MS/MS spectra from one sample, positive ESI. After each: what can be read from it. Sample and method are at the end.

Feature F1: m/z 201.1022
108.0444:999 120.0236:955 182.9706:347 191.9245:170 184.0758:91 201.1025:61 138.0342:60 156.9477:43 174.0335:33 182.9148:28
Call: Tentative composition C12H13N2O+. The call may need more than this one scan. RT 345 s.

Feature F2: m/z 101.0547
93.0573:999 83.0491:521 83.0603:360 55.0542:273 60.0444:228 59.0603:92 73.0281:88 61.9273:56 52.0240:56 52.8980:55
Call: No annotation. RT 365 s.

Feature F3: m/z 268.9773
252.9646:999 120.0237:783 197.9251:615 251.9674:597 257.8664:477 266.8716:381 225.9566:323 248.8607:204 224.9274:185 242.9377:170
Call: Likely inorganic or metal-containing ion. Confidence 0.80. RT 422 s.

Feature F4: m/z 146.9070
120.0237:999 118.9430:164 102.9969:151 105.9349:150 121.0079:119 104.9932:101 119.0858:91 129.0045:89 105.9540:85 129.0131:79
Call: Not annotated. RT 453 s.

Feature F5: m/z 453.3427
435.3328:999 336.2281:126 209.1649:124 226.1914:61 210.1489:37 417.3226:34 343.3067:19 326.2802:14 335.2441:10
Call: Losses from the precursor: H2O to 435.3328. Tentatively O=C1CCCCC(=O)NCCCCCCNC(=O)CCCCC(=O)NCCCCCCN1 (C24H44N4O4, [M+H]+). Confidence 0.64. RT 568 s.
Chance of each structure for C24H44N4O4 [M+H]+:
  O=C1CCCCC(=O)NCCCCCCNC(=O)CCCCC(=O)NCCCCCCN1 0.64
  O=C1CCCCCNC(=O)CCCCCNC(=O)CCCCCNC(=O)CCCCCN1 0.08
  not listed 0.28

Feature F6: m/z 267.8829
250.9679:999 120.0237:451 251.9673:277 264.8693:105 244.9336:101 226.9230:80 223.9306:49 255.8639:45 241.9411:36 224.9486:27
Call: Likely inorganic or metal-containing ion. Confidence 0.80. RT 370 s.

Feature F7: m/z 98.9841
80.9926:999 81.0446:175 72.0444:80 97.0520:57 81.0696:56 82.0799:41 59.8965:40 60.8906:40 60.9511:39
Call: No annotation. RT 343 s.

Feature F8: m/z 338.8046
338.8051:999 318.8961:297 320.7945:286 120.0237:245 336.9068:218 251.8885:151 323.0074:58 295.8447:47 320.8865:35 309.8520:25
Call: Likely inorganic or metal-containing ion. Confidence 0.80. RT 373 s.

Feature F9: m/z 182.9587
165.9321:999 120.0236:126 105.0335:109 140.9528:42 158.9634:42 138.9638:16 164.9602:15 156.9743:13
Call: Likely inorganic or metal-containing ion. Confidence 0.80. RT 354 s.

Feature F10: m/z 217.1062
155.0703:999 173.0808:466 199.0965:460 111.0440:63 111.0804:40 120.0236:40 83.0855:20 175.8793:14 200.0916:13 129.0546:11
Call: Losses from the precursor: H2O to 199.0965. Tentative composition C10H17O5+. The call may need more than this one scan. Confidence 0.73. RT 516 s.
Chance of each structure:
  bis(2-hydroxyethyl) hexanedioate, O=C(CCCCC(=O)OCCO)OCCO as [M+H-H2O]+ 0.09
  Lactone G (AA-DEG), O=C1CCCCC(=O)OCCOCCO1 as [M+H]+ 0.09
  6-[2-(2-hydroxyethoxy)ethoxy]-6-oxohexanoic acid, O=C(O)CCCCC(=O)OCCOCCO as [M+H-H2O]+ 0.06
  not listed 0.76

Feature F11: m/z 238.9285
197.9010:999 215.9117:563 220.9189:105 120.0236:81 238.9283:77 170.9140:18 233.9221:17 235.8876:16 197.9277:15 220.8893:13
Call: Likely inorganic or metal-containing ion. Confidence 0.80. RT 449 s.

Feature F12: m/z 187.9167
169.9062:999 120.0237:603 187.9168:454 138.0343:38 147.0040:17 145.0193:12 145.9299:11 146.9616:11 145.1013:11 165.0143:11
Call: Likely inorganic or metal-containing ion. Confidence 0.80. RT 357 s.

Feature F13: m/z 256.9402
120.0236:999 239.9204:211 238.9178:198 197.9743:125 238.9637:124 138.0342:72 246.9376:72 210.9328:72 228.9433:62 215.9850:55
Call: Likely inorganic or metal-containing ion. Confidence 0.80. RT 346 s.

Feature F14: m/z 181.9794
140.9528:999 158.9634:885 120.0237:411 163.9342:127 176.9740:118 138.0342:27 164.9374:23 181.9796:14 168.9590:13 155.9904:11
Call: Likely inorganic or metal-containing ion. Confidence 0.80. RT 347 s.

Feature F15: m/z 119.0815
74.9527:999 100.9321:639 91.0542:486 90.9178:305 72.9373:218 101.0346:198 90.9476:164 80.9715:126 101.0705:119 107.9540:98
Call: Losses from the precursor: H2O to 101.0705. Ion formula C4H11N2O2+; adduct and structure open. Some main peaks are unassigned, so the spectrum may be mixed. RT 392 s.

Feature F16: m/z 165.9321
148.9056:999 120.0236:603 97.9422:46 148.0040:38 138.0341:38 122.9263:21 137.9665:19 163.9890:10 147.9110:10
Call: Losses from the precursor: NH3 to 148.9056. Tentative composition C3H5BrNS+. Confidence 0.54. RT 365 s.

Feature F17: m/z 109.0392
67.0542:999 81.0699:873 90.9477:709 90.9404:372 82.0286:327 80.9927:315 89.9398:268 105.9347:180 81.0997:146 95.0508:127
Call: Losses from the precursor: HCN to 82.0286. Small ions: 82.0286 C4H4NO+. RT 527 s.

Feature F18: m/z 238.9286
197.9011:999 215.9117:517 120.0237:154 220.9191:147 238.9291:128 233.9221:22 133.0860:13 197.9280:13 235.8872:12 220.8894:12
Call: Likely inorganic or metal-containing ion. Confidence 0.80. RT 537 s.

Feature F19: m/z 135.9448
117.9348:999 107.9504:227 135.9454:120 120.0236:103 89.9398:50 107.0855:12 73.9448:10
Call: Likely inorganic or metal-containing ion. Confidence 0.80. RT 437 s.

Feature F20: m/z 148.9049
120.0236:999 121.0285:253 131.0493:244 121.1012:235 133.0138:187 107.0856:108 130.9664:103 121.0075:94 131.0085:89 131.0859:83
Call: No confident match or formula. RT 449 s.

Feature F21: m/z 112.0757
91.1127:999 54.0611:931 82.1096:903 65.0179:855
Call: Tentative composition C6H10NO+. Some main peaks are unassigned, so the spectrum may be mixed. RT 351 s.

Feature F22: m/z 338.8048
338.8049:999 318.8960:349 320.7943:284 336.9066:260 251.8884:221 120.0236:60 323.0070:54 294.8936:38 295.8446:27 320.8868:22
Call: Likely inorganic or metal-containing ion. Confidence 0.80. RT 434 s.

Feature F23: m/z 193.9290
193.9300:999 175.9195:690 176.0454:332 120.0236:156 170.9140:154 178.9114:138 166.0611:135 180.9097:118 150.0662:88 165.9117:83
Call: Likely iron adduct ion: FeC3H5NO3Cl+. Confidence 0.92. RT 439 s.

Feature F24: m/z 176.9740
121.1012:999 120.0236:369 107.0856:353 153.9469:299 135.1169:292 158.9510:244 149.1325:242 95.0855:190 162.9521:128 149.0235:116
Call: Unknown. RT 403 s.

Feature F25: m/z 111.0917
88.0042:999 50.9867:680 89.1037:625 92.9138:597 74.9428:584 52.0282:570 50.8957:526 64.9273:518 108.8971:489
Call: Tentative composition C6H11N2+. Some main peaks are unassigned, so the spectrum may be mixed. RT 343 s.

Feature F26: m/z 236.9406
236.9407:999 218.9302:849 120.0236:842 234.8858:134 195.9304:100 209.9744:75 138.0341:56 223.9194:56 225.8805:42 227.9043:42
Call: Likely inorganic or metal-containing ion. Confidence 0.80. RT 340 s.

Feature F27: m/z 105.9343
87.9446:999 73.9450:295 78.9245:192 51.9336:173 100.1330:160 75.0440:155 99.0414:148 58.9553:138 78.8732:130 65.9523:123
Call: Losses from the precursor: HCN to 78.9245. RT 512 s.

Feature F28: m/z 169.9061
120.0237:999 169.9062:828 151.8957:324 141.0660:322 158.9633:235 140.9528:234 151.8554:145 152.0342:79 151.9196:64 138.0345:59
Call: Likely inorganic or metal-containing ion. Confidence 0.80. RT 398 s.

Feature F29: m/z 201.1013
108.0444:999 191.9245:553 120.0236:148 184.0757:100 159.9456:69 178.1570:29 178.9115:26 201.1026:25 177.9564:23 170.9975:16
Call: Tentative composition C12H13N2O+. The call may need more than this one scan. Confidence 0.72. RT 508 s.
Chance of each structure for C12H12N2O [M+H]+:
  4,4`-Oxydianiline, Nc1ccc(Oc2ccc(N)cc2)cc1 0.13
  2-(2-aminophenoxy)aniline, Nc1ccccc1Oc1ccccc1N 0.08
  not listed 0.79

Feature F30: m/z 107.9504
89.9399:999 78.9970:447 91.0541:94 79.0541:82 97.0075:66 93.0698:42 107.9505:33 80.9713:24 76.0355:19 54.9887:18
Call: Losses from the precursor: H2O to 89.9399. RT 357 s.

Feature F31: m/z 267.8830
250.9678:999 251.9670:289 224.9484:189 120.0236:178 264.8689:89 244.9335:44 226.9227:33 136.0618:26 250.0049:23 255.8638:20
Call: Likely inorganic or metal-containing ion. Confidence 0.80. RT 431 s.

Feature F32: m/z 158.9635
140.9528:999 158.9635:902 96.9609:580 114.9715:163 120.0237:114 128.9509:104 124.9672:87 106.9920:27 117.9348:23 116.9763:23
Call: Likely inorganic or metal-containing ion. Confidence 0.80. RT 400 s.

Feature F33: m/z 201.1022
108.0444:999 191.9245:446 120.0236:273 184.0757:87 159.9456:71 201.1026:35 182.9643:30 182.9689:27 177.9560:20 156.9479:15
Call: Tentative composition C12H13N2O+. The call may need more than this one scan. Confidence 0.71. RT 407 s.
Chance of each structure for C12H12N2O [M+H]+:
  4,4`-Oxydianiline, Nc1ccc(Oc2ccc(N)cc2)cc1 0.13
  2-(2-aminophenoxy)aniline, Nc1ccccc1Oc1ccccc1N 0.08
  not listed 0.79

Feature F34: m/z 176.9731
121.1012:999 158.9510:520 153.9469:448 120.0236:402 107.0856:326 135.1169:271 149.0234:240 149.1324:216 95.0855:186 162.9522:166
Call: No confident match or formula. RT 439 s.

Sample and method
Source given for the study: environmental samples
Acquired on: LTQ Orbitrap Velos Pro
Microcosm type: biotic
Treatment: DBNPA biocide
Material: stream water
Setting: East Elk stream
Health: hydraulic fracturing unimpacted
Time: day 7
Dataset: The impacts of the biocide 2-2-dibromo-3-nitrilopropionamide on microbial community structure and degradation potential in streams impacted by hydraulic fracturing activity
Repository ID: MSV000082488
